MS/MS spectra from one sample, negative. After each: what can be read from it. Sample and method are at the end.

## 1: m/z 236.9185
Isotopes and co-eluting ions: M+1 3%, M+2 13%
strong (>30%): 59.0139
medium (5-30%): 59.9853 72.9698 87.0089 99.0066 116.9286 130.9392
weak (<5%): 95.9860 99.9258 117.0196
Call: Formula: undetermined. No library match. Observed at 6.1 min. Collision energy 77.

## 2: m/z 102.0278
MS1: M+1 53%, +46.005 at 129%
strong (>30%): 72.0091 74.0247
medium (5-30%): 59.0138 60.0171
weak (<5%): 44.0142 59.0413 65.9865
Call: Best ion formula, uncertain: C4H5O3-. The selected precursor is its M+1 isotope peak. Observed at 7.0 min. Collision energy 77.

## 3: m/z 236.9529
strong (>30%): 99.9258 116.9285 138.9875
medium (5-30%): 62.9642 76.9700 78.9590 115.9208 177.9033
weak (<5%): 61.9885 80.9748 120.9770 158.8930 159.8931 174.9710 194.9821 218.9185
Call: Likely inorganic or metal-containing ion. The spectrum may be mixed. Observed at 8.5 min. Collision energy 77.

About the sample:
Species: Mus musculus
Acquired on: Thermo orbitrap exploris 240
Study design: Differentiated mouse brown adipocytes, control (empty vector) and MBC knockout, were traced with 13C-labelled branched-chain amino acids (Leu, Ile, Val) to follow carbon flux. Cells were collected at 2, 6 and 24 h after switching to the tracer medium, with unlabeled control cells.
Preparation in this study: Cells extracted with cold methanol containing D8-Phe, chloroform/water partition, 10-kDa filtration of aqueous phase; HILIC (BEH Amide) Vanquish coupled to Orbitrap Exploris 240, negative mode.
Time: 2 h
Treatment: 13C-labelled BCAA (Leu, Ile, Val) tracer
Material: differentiated brown adipocytes
Genotype: MBC knockout
Project: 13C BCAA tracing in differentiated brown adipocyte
